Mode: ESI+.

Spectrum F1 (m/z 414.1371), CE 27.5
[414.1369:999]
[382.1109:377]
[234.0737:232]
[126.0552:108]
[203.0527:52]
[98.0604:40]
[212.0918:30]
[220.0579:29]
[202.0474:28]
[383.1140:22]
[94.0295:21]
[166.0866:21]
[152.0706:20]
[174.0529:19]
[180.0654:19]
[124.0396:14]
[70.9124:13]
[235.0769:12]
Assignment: Precursor loses CH4O to 382.1109, C6H12O6 to 234.0737. Candidate ion formulas, none certain: C16H25NNaO10+, score 0.52. The first would be C16H25NO10 as [M+Na]+. Assuming C16H25NNaO10+: fragment formulas: 382.1109 C15H21NNaO9+, 234.0737 C10H13NNaO4+, 220.0579 C9H11NNaO4+, 212.0918 C10H14NO4+, 203.0527 C6H12NaO6+, 202.0474 C9H9NNaO3+, 180.0654 C9H10NO3+, 174.0529 C8H9NNaO2+, 166.0866 C9H12NO2+, 152.0706 C8H10NO2+, 126.0552 C6H8NO2+, 98.0604 C5H8NO+, 94.0295 C5H4NO+.

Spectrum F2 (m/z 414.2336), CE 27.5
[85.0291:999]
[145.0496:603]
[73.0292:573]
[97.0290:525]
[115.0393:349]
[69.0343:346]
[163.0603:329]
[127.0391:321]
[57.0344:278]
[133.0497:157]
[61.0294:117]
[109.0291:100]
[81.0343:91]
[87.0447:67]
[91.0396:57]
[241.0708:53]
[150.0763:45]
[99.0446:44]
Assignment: Tentatively hexyl 6-O-pentopyranosylhexopyranoside, CCCCCCOC1OC(COC2OCC(O)C(O)C2O)C(O)C(O)C1O or a related isomer (C17H32O10, [M+NH4]+). Likely class: Fatty Acyls. Estimated probability 0.62.
Possible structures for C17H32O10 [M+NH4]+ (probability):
- hexyl 6-O-pentopyranosylhexopyranoside, CCCCCCOC1OC(COC2OCC(O)C(O)C2O)C(O)C(O)C1O (0.62)
- 1-Hexanol arabinosylglucoside, CCCCCCOC1OC(COC2OC(CO)C(O)C2O)C(O)C(O)C1O (0.03)
- other (0.35)
Peak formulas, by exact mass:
- 163.0603: C6H11O5+
- 150.0763: C5H12NO4+
- 145.0496: C6H9O4+
- 133.0497: C5H9O4+
- 127.0391: C6H7O3+
- 115.0393: C5H7O3+
- 109.0291: C6H5O2+
- 99.0446: C5H7O2+
- 97.0290: C5H5O2+
- 91.0396: C3H7O3+
- 87.0447: C4H7O2+
- 85.0291: C4H5O2+
- 81.0343: C5H5O+
- 73.0292: C3H5O2+
- 69.0343: C4H5O+
- 61.0294: C2H5O2+
- 57.0344: C3H5O+

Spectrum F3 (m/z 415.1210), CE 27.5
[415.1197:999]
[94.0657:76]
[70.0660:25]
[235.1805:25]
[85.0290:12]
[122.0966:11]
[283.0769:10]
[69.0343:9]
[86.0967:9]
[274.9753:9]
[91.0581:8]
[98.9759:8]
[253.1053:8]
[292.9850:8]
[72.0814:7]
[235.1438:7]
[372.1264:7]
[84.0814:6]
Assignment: By mass alone: 122.0966 C8H12N+, 94.0657 C6H8N+, 86.0967 C5H12N+, 85.0290 C4H5O2+, 84.0814 C5H10N+, 72.0814 C4H10N+.

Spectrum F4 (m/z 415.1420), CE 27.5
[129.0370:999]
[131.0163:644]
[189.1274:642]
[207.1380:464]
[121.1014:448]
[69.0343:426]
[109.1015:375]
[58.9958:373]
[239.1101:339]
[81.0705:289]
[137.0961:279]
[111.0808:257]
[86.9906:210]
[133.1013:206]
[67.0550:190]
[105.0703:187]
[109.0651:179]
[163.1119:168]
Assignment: Precursor loses C6H8O6 to 239.1101. Candidate ion formulas, none certain: C19H27O8S+, score 0.84. The first would be C19H26O8S as [M+H]+. Assuming C19H27O8S+: assigned ions: 239.1101 C13H19O2S+, 207.1380 C13H19O2+, 189.1274 C13H17O+, 163.1119 C11H15O+, 137.0961 C9H13O+, 133.1013 C10H13+, 131.0163 C5H7O2S+, 129.0370 C6H9OS+, 121.1014 C9H13+, 111.0808 C7H11O+, 109.1015 C8H13+, 109.0651 C7H9O+, 105.0703 C8H9+, 86.9906 C3H3OS+, 81.0705 C6H9+, 69.0343 C4H5O+, 67.0550 C5H7+, 58.9958 C2H3S+.

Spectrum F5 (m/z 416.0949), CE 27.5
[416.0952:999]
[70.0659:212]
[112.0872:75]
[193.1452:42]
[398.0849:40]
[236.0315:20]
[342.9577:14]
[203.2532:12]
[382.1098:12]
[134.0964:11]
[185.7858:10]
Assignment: Precursor loses H2O to 398.0849. By mass alone: 134.0964 C9H12N+, 112.0872 C5H10N3+.

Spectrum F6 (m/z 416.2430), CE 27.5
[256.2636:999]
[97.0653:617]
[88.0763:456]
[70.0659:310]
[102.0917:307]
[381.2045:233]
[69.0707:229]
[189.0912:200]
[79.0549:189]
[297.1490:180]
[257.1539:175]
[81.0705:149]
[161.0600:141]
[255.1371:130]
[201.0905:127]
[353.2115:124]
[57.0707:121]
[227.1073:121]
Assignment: By mass alone: 102.0917 C5H12NO+, 97.0653 C6H9O+, 88.0763 C4H10NO+, 81.0705 C6H9+, 79.0549 C6H7+.

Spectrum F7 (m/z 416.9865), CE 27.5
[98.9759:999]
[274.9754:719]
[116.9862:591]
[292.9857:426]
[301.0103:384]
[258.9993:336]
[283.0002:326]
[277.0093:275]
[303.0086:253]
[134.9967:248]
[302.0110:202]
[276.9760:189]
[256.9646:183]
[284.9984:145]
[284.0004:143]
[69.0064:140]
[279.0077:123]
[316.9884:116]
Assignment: Likely calcium adduct ion: CaC15H9N2O10+. Estimated probability 0.58.

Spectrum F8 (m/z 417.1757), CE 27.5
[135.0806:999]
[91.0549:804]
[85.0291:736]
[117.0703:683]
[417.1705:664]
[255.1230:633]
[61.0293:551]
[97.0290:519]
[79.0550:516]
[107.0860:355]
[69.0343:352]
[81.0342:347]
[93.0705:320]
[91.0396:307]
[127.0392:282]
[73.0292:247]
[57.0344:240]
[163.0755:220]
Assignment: Precursor loses C6H10O5 to 255.1230, C12H20O10 to 93.0705. By mass alone: 135.0806 C9H11O+, 127.0392 C6H7O3+, 117.0703 C9H9+, 107.0860 C8H11+, 97.0290 C5H5O2+, 93.0705 C7H9+, 91.0549 C7H7+, 91.0396 C3H7O3+, 85.0291 C4H5O2+, 81.0342 C5H5O+, 79.0550 C6H7+. Possible markers: 91.0549 (benzyl or tropylium).

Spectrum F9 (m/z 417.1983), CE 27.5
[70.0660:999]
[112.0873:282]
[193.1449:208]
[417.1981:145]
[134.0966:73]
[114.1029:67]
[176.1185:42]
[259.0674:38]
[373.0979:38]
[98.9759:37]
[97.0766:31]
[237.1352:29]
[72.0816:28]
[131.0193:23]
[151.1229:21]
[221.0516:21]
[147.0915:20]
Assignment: By mass alone: 134.0966 C9H12N+, 114.1029 C5H12N3+, 112.0873 C5H10N3+.

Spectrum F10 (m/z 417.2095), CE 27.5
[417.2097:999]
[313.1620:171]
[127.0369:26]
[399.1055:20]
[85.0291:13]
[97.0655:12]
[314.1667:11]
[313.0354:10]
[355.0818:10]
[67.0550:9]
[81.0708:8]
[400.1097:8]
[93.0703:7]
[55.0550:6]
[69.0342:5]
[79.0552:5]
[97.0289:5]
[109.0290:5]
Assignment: By mass alone: 97.0655 C6H9O+, 85.0291 C4H5O2+.

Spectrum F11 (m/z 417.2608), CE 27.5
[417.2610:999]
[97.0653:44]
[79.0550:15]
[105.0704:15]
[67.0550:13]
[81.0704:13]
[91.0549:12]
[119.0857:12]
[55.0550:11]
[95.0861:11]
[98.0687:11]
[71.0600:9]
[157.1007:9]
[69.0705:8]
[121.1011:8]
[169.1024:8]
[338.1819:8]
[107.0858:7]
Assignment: Ion formula probably C23H38NaO5+. Estimated probability 0.69.
Possible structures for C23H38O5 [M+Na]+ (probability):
- Gemeprost, CCCCC(C)(C)C(O)C=CC1C(O)CC(=O)C1CCCCC=CC(=O)OC (0.10)
- other (0.90)
Peak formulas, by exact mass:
- 417.2610: precursor
- 169.1024: C13H13+
- 157.1007: C12H13+
- 121.1011: C9H13+
- 119.0857: C9H11+
- 107.0858: C8H11+
- 105.0704: C8H9+
- 97.0653: C6H9O+
- 95.0861: C7H11+
- 91.0549: C7H7+
- 81.0704: C6H9+
- 79.0550: C6H7+
- 69.0705: C5H9+
- 67.0550: C5H7+
- 55.0550: C4H7+

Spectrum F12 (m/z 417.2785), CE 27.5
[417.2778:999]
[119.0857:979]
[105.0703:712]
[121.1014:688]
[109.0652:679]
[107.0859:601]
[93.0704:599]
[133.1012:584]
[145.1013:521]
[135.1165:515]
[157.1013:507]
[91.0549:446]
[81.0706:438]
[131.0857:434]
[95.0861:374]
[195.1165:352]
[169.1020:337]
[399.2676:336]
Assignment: Ion formula probably C29H37O2+. Estimated probability 0.77.
Peak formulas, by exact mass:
- 417.2778: precursor
- 195.1165: C15H15+
- 169.1020: C13H13+
- 157.1013: C12H13+
- 145.1013: C11H13+
- 135.1165: C10H15+
- 133.1012: C10H13+
- 131.0857: C10H11+
- 121.1014: C9H13+
- 119.0857: C9H11+
- 109.0652: C7H9O+
- 107.0859: C8H11+
- 105.0703: C8H9+
- 95.0861: C7H11+
- 93.0704: C7H9+
- 91.0549: C7H7+
- 81.0706: C6H9+

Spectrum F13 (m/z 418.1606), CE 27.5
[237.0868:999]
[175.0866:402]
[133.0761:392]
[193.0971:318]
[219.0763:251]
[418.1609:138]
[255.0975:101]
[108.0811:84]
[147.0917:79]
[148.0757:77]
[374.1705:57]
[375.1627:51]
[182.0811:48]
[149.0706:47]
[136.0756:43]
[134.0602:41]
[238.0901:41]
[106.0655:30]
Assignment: Ion formula probably C20H24N3O7+. Estimated probability 0.66.
Peak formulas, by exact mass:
- 418.1609: precursor
- 255.0975: C11H15N2O5+ (loss of C9H9NO2)
- 237.0868: C11H13N2O4+ (loss of C9H11NO3)
- 219.0763: C11H11N2O3+ (loss of C9H13NO4)
- 193.0971: C10H13N2O2+
- 182.0811: C9H12NO3+
- 175.0866: C10H11N2O+
- 149.0706: C8H9N2O+
- 148.0757: C9H10NO+
- 147.0917: C9H11N2+
- 136.0756: C8H10NO+
- 134.0602: C8H8NO+
- 133.0761: C8H9N2+
- 108.0811: C7H10N+

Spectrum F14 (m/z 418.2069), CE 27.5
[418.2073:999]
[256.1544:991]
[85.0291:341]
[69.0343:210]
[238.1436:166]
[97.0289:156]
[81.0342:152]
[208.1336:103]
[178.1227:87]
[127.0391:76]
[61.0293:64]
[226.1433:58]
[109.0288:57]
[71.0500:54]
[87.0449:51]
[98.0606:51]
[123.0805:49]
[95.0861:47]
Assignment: Likely formula C19H31NO9 ([M+H]+, ion C19H32NO9+). Estimated probability 0.79.
Peak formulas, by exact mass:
- 418.2073: precursor
- 256.1544: C13H22NO4+ (loss of C6H10O5)
- 238.1436: C13H20NO3+ (loss of C6H12O6)
- 208.1336: C12H18NO2+
- 178.1227: C11H16NO+
- 127.0391: C6H7O3+
- 123.0805: C8H11O+
- 109.0288: C6H5O2+
- 98.0606: C5H8NO+
- 97.0289: C5H5O2+
- 95.0861: C7H11+
- 87.0449: C4H7O2+
- 85.0291: C4H5O2+
- 81.0342: C5H5O+
- 71.0500: C4H7O+
- 69.0343: C4H5O+
- 61.0293: C2H5O2+

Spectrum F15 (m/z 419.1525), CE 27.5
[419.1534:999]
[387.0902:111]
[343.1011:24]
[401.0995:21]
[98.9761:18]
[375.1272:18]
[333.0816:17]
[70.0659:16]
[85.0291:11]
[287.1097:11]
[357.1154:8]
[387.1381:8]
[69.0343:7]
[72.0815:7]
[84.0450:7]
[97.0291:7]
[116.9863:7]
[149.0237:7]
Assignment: By mass alone: 97.0291 C5H5O2+, 85.0291 C4H5O2+, 84.0450 C4H6NO+, 72.0815 C4H10N+.

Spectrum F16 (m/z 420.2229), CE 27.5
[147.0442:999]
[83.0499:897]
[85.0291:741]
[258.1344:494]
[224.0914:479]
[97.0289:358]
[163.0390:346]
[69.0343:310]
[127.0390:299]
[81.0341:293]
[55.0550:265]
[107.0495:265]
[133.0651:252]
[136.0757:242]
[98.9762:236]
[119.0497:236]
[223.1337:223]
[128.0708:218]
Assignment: Ion formula probably C19H34NO9+. Estimated probability 0.84.
Peak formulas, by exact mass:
- 258.1344: C12H20NO5+ (loss of C7H14O4)
- 224.0914: C11H14NO4+ (loss of C8H20O5)
- 223.1337: C13H19O3+ (loss of C6H15NO6)
- 163.0390: C9H7O3+
- 147.0442: C9H7O2+
- 136.0757: C8H10NO+
- 133.0651: C9H9O+
- 128.0708: C6H10NO2+
- 127.0390: C6H7O3+
- 119.0497: C8H7O+
- 107.0495: C7H7O+
- 97.0289: C5H5O2+
- 85.0291: C4H5O2+
- 83.0499: C5H7O+
- 81.0341: C5H5O+
- 69.0343: C4H5O+
- 55.0550: C4H7+

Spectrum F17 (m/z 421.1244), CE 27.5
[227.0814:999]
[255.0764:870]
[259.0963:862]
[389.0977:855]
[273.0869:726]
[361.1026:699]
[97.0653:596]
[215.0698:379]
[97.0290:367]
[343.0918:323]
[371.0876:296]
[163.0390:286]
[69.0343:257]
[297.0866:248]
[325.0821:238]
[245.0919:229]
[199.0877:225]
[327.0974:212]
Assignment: Precursor loses C6H8O6 to 245.0919. By mass alone: 97.0653 C6H9O+, 97.0290 C5H5O2+.

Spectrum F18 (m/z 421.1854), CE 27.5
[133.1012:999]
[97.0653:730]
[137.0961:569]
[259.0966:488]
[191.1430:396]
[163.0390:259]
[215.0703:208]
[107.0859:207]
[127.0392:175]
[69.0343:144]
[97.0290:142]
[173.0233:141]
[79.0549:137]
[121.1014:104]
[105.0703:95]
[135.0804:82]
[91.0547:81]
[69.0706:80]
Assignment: Ion formula probably C22H29O8+. Estimated probability 0.58.
Peak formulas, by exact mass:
- 259.0966: C15H15O4+ (loss of C7H14O4)
- 215.0703: C13H11O3+
- 191.1430: C13H19O+
- 163.0390: C9H7O3+
- 137.0961: C9H13O+
- 135.0804: C9H11O+
- 133.1012: C10H13+
- 127.0392: C6H7O3+
- 121.1014: C9H13+
- 107.0859: C8H11+
- 105.0703: C8H9+
- 97.0653: C6H9O+
- 97.0290: C5H5O2+
- 91.0547: C7H7+
- 79.0549: C6H7+
- 69.0706: C5H9+
- 69.0343: C4H5O+

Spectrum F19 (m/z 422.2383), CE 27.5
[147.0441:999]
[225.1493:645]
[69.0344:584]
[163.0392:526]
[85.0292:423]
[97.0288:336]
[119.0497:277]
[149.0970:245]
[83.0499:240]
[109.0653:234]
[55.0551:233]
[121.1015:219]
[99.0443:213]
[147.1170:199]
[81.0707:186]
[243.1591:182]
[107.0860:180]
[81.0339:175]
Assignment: Ion formula probably C19H36NO9+. Estimated probability 0.89.
Possible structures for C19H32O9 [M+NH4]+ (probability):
- CC(=O)C=CC1(O)C(C)C(OC2OC(CO)C(O)C(O)C2O)C(O)CC1(C)C (0.08)
- CC1=CCC2(O)C(C)(CC(O)C(OC3OC(CO)C(O)C(O)C3O)C2(C)C)O1 (0.07)
- CC(=O)C=CC1(O)C(C)C(O)C(OC2OC(CO)C(O)C(O)C2O)CC1(C)C (0.06)
- other (0.79)
Peak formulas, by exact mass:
- 243.1591: C13H23O4+ (loss of C6H13NO5)
- 225.1493: C13H21O3+ (loss of C6H15NO6)
- 163.0392: C9H7O3+
- 149.0970: C10H13O+
- 147.1170: C11H15+
- 147.0441: C9H7O2+
- 121.1015: C9H13+
- 119.0497: C8H7O+
- 109.0653: C7H9O+
- 107.0860: C8H11+
- 99.0443: C5H7O2+
- 97.0288: C5H5O2+
- 85.0292: C4H5O2+
- 83.0499: C5H7O+
- 81.0707: C6H9+
- 81.0339: C5H5O+
- 69.0344: C4H5O+
- 55.0551: C4H7+

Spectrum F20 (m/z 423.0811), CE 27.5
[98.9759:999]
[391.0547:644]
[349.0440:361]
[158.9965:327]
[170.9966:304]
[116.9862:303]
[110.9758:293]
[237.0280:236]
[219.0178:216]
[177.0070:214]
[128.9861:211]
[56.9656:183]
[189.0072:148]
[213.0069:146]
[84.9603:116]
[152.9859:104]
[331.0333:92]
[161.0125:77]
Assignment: Likely calcium adduct ion: CaC12H21N3O11+. Estimated probability 0.50.

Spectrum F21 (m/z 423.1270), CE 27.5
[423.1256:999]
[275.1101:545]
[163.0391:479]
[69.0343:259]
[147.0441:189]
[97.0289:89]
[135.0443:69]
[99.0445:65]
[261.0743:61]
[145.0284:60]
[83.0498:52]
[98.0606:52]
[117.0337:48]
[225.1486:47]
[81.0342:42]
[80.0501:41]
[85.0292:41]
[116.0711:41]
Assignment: Precursor loses C6H10O5 to 261.0743. By mass alone: 116.0711 C5H10NO2+, 99.0445 C5H7O2+, 98.0606 C5H8NO+, 97.0289 C5H5O2+, 85.0292 C4H5O2+, 83.0498 C5H7O+, 81.0342 C5H5O+, 80.0501 C5H6N+.

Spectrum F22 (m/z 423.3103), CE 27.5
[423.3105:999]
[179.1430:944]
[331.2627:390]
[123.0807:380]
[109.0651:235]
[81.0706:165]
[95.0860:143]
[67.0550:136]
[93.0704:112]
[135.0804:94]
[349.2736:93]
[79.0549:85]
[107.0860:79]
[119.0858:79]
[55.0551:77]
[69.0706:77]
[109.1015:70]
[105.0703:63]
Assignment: Likely formula C25H42O5 ([M+H]+, ion C25H43O5+). Estimated probability 0.83.
Possible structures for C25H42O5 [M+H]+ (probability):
- CCCCCc1oc(C=CCCCCCCCCC(=O)OCC(O)CO)c(C)c1C (in silico) (0.16)
- other (0.84)
Peak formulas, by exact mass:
- 423.3105: precursor
- 349.2736: C22H37O3+ (loss of C3H6O2)
- 179.1430: C12H19O+
- 135.0804: C9H11O+
- 123.0807: C8H11O+
- 119.0858: C9H11+
- 109.1015: C8H13+
- 109.0651: C7H9O+
- 107.0860: C8H11+
- 105.0703: C8H9+
- 95.0860: C7H11+
- 93.0704: C7H9+
- 81.0706: C6H9+
- 79.0549: C6H7+
- 69.0706: C5H9+
- 67.0550: C5H7+
- 55.0551: C4H7+

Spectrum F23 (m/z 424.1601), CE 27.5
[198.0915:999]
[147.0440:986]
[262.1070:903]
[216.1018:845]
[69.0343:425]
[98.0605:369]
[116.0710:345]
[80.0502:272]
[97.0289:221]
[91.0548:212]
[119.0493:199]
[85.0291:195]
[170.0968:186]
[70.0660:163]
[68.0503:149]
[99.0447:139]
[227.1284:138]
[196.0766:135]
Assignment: Likely formula C20H25NO9 ([M+H]+, ion C20H26NO9+). Estimated probability 0.75.
Peak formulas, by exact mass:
- 227.1284: C12H19O4+ (loss of C8H7NO5)
- 216.1018: C13H14NO2+
- 198.0915: C13H12NO+
- 196.0766: C13H10NO+
- 170.0968: C12H12N+
- 147.0440: C9H7O2+
- 119.0493: C8H7O+
- 116.0710: C5H10NO2+
- 99.0447: C5H7O2+
- 98.0605: C5H8NO+
- 97.0289: C5H5O2+
- 91.0548: C7H7+
- 85.0291: C4H5O2+
- 80.0502: C5H6N+
- 70.0660: C4H8N+
- 69.0343: C4H5O+
- 68.0503: C4H6N+

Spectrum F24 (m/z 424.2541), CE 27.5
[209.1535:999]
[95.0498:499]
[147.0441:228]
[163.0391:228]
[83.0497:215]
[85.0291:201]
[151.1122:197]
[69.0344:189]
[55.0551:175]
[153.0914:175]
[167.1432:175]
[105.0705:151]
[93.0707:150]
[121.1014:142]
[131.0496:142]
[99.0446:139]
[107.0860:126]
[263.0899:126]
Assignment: Candidate ion formulas, none certain: C19H38NO9+, score 0.82. The first would be C19H34O9 as [M+NH4]+. Assuming C19H38NO9+: main product ions: 209.1535 C13H21O2+, 167.1432 C11H19O+, 163.0391 C9H7O3+, 153.0914 C9H13O2+, 151.1122 C10H15O+, 147.0441 C9H7O2+, 131.0496 C9H7O+, 121.1014 C9H13+, 107.0860 C8H11+, 105.0705 C8H9+, 99.0446 C5H7O2+, 95.0498 C6H7O+, 93.0707 C7H9+, 85.0291 C4H5O2+, 83.0497 C5H7O+, 69.0344 C4H5O+, 55.0551 C4H7+.

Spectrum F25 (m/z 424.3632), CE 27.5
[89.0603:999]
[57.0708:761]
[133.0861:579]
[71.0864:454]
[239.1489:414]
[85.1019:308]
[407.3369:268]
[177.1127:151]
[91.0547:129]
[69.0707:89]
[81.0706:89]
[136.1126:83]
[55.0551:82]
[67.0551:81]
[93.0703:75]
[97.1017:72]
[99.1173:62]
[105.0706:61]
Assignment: Tentatively Laureth-5, CCCCCCCCCCCCOCCOCCOCCOCCOCCO or a related isomer (C22H46O6, [M+NH4]+). Likely class: Organooxygen compounds. Estimated probability 0.67.
Possible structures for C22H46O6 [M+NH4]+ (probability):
- Laureth-5, CCCCCCCCCCCCOCCOCCOCCOCCOCCO (0.67)
- CCCCCC(C)CCCCCOCCOCCOCCOCCOCCO (0.07)
- CCCCCCCCC(C)CCOCCOCCOCCOCCOCCO (0.06)
- CCCCCCC(C)CCCCOCCOCCOCCOCCOCCO (0.03)
- other (0.17)
Peak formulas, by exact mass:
- 407.3369: C22H47O6+ (loss of NH3)
- 239.1489: C10H23O6+ (loss of C12H27N)
- 105.0706: C8H9+
- 99.1173: C7H15+
- 97.1017: C7H13+
- 93.0703: C7H9+
- 91.0547: C7H7+
- 85.1019: C6H13+
- 81.0706: C6H9+
- 71.0864: C5H11+
- 69.0707: C5H9+
- 67.0551: C5H7+
- 57.0708: C4H9+
- 55.0551: C4H7+

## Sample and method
Study organism: Lygodium japonicum
Mass spectrometer: Q Exactive
Study: Reference metabolome of Lygodium japonicum, several tissues, redundant spectra removed
